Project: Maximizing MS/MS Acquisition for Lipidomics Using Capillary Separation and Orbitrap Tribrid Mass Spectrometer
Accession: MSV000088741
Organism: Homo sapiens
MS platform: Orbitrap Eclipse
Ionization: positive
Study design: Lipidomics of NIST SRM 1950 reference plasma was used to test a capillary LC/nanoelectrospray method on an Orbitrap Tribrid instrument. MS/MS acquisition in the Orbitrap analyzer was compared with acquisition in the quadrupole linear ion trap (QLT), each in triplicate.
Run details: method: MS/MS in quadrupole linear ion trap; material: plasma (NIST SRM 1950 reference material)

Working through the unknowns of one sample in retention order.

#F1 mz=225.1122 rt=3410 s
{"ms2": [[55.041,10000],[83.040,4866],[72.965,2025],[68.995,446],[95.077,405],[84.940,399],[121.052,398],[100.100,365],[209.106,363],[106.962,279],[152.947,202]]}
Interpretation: The ion is C12H17O4+. This scan alone may not settle the call. Much of the strong signal is not assigned to this ion.

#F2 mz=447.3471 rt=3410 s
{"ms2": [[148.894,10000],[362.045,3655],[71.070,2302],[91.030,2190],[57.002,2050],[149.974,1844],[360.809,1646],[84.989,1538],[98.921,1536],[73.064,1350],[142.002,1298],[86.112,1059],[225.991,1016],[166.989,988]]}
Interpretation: Best ion formula, uncertain: C28H47O4+. Much of the strong signal is not assigned to this ion.

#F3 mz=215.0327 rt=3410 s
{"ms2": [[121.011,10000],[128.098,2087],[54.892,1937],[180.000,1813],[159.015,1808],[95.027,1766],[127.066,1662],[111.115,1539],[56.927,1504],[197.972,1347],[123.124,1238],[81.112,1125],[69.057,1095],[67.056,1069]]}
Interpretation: No confident match or formula.

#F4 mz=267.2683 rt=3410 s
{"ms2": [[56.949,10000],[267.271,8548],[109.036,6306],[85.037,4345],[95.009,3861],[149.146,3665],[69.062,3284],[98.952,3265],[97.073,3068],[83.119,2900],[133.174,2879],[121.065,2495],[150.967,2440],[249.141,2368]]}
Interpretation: Unassigned.

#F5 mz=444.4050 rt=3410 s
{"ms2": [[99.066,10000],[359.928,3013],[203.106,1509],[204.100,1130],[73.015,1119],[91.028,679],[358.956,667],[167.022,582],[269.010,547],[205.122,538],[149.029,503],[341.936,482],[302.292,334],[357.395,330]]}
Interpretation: The ion is C26H54NO4+. This scan alone may not settle the call.

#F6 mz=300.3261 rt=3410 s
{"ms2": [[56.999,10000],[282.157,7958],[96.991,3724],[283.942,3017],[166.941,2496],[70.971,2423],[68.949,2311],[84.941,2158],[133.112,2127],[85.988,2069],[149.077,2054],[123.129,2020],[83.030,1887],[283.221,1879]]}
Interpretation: Best ion formula, uncertain: C19H42NO+.

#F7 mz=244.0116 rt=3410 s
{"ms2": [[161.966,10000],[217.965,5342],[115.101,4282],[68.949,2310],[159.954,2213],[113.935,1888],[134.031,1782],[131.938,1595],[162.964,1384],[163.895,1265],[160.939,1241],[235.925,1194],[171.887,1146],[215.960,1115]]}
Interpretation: Likely inorganic or metal-containing ion. (p = 0.65)

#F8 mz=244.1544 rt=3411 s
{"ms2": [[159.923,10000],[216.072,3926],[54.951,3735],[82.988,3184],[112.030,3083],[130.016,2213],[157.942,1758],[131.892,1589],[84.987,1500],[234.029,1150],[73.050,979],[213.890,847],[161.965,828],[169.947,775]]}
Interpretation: Best ion formula, uncertain: C12H22NO4+. Much of the strong signal is not assigned to this ion.

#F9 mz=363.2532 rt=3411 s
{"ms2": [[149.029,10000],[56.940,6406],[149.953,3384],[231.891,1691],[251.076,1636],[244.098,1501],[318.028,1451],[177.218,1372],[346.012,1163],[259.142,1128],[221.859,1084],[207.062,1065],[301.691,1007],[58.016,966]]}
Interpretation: Best ion formula, uncertain: C22H35O4+. Much of the strong signal is not assigned to this ion.

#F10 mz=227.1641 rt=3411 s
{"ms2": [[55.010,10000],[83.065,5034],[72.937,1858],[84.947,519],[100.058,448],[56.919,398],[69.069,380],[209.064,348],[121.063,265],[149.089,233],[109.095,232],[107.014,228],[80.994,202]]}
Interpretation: The ion is C13H23O3+. This scan alone may not settle the call. Much of the strong signal is not assigned to this ion.

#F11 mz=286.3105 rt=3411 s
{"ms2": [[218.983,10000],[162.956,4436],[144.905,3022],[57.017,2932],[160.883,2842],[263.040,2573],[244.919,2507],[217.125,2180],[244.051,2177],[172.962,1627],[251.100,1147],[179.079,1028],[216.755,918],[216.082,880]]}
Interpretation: Best ion formula, uncertain: C18H40NO+. Much of the strong signal is not assigned to this ion.

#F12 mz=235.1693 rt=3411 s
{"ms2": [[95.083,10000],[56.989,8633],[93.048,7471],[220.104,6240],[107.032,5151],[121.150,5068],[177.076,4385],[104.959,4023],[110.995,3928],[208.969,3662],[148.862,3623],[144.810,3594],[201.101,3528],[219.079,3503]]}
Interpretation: Best ion formula, uncertain: C15H23O2+. Much of the strong signal is not assigned to this ion.

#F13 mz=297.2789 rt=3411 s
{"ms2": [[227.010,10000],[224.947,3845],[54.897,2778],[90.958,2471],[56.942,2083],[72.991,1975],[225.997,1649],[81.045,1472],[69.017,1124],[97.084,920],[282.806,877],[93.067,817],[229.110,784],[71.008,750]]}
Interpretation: Best ion formula, uncertain: C19H37O2+. Much of the strong signal is not assigned to this ion.

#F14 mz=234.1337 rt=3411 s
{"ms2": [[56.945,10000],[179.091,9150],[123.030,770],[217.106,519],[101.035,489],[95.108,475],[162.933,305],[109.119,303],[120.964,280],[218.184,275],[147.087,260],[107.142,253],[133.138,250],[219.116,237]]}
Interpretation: The ion is C10H20NO5+. Much of the strong signal is not assigned to this ion.

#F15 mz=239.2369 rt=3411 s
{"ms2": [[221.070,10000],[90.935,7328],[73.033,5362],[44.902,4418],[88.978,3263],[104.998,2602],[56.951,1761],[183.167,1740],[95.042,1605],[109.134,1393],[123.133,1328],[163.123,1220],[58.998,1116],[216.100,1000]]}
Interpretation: No annotation.

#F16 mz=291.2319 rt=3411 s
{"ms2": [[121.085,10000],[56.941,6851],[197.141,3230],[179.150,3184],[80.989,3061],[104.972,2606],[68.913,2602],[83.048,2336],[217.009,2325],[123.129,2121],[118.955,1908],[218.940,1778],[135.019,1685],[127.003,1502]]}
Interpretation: Best ion formula, uncertain: C19H31O2+. Much of the strong signal is not assigned to this ion.

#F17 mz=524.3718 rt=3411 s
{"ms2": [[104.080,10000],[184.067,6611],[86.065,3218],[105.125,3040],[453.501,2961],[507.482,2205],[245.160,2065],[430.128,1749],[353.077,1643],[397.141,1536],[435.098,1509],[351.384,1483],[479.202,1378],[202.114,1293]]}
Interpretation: Best ion formula, uncertain: C26H55NO7P+. Much of the strong signal is not assigned to this ion.

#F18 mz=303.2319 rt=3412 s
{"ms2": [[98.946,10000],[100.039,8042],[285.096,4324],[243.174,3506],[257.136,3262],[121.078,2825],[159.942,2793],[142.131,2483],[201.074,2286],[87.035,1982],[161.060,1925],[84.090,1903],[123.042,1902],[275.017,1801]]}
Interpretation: Best ion formula, uncertain: C20H31O2+. Much of the strong signal is not assigned to this ion.

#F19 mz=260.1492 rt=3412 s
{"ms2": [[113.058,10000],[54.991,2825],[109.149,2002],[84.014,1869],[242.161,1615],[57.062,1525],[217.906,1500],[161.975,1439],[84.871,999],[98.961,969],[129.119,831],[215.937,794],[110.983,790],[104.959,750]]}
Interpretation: Best ion formula, uncertain: C12H22NO5+. Much of the strong signal is not assigned to this ion.

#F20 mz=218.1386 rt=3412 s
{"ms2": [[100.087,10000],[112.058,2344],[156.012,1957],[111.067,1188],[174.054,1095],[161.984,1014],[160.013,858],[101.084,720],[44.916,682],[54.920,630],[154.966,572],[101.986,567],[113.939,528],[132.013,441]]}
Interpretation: Best ion formula, uncertain: C10H20NO4+. (p = 0.81)

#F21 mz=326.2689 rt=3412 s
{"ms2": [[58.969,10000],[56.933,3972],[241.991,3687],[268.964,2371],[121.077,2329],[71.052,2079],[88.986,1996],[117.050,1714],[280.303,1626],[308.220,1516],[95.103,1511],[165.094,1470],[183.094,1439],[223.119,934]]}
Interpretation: Best ion formula, uncertain: C19H36NO3+. Much of the strong signal is not assigned to this ion.

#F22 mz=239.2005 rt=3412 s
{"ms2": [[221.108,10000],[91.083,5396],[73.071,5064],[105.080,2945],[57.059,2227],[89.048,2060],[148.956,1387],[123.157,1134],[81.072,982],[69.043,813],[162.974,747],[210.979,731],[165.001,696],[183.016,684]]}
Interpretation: Best ion formula, uncertain: C15H27O2+. Much of the strong signal is not assigned to this ion.

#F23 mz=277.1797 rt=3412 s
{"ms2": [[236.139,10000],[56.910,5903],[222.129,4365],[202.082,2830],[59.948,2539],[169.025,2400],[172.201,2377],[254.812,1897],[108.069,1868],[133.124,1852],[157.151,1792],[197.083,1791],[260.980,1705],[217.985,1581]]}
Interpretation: Best ion formula, uncertain: C17H25O3+. Much of the strong signal is not assigned to this ion.

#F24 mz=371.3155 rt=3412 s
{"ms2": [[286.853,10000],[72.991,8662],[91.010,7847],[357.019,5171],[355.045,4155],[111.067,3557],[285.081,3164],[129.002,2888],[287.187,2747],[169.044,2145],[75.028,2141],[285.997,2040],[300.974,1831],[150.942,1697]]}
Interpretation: Best ion formula, uncertain: C22H43O4+. Much of the strong signal is not assigned to this ion.

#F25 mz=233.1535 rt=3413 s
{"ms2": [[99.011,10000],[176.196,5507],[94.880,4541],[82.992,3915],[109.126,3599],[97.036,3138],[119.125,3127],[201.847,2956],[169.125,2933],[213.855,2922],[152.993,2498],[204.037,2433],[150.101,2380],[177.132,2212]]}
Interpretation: Not annotated.

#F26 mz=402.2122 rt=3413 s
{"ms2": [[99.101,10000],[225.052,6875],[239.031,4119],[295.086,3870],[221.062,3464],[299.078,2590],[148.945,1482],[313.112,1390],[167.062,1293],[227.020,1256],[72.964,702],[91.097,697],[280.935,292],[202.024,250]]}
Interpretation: Likely siloxane background ion. This scan alone may not settle the call. (p = 0.93)

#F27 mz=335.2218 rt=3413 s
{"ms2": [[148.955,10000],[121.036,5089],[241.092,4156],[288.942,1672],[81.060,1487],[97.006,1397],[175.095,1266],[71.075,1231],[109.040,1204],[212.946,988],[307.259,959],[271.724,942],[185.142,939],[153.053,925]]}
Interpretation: Best ion formula, uncertain: C20H31O4+.

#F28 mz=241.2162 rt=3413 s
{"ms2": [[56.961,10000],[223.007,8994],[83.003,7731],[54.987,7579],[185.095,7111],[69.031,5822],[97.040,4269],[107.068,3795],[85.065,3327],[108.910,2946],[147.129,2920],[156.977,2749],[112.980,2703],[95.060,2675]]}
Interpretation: Best ion formula, uncertain: C15H29O2+. Much of the strong signal is not assigned to this ion.

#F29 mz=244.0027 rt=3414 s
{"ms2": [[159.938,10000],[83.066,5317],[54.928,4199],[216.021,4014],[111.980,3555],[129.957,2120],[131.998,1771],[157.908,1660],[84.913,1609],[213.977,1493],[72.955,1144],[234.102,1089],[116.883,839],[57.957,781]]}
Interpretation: Likely inorganic or metal-containing ion. (p = 0.65)
